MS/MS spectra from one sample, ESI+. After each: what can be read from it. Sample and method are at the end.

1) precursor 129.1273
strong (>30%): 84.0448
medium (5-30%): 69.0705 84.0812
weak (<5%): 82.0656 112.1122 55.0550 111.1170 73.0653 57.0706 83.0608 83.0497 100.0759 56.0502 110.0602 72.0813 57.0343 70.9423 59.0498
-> The ion is C8H17O+. Another ion of the same compound would help confirm this. Much of the strong signal is not assigned to this ion. The spectrum may be mixed. It comes off at 1.1 min. Energy setting: 30.

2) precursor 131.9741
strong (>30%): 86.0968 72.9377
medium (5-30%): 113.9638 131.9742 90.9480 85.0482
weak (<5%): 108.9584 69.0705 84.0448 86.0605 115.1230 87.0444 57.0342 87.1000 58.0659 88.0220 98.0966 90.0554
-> Probably not a sample metabolite as such: iron adduct ion, FeC2H6NO2+. The spectrum may be mixed. It comes off at 1.1 min. Energy setting: 30.

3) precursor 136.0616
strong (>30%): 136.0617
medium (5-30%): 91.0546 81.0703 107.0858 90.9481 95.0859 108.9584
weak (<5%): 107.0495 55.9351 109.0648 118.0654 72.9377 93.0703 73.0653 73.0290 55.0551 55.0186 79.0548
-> Tentative composition C5H6N5+. The spectrum may be mixed. It comes off at 1.1 min. Energy setting: 30.

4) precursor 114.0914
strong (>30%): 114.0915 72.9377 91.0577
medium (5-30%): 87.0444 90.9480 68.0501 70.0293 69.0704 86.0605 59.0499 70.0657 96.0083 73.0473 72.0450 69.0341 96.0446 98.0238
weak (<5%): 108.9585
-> C6H12NO+; most likely C6H11NO as [M+H]+. No structure assigned. The spectrum may be mixed. It comes off at 1.1 min. Energy setting: 30.

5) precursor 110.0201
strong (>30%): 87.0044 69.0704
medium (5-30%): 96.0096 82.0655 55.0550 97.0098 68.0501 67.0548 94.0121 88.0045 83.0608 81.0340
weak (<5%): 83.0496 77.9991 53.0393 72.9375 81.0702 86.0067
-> No confident formula. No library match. It comes off at 1.1 min. Energy setting: 30.

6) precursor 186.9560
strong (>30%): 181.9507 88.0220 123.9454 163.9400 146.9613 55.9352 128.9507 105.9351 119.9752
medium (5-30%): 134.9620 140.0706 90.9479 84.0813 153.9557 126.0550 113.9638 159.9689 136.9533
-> Probably not a sample metabolite as such: iron adduct ion, FeC4H5NO4+. It comes off at 1.1 min. Energy setting: 30.

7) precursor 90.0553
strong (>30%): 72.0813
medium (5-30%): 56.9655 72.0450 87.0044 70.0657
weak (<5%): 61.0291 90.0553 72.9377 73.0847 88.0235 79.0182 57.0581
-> The ion is C3H8NO2+. Much of the strong signal is not assigned to this ion. The spectrum may be mixed. It comes off at 1.1 min. Energy setting: 30.

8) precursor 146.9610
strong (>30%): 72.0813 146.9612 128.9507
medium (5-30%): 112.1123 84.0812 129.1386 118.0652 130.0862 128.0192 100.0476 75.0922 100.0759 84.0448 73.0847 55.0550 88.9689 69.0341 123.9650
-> Precursor loses H2O to 128.9507. No confident formula. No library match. The spectrum may be mixed. It comes off at 1.1 min. Energy setting: 30.

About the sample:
Source: Mus musculus
Instrument: Thermo Q Exactive Orbitrap
Time: day 21 after surgery
Treatment: sham surgery
Strain: C57BL/6
Method: positive mode
Material: kidney
Project: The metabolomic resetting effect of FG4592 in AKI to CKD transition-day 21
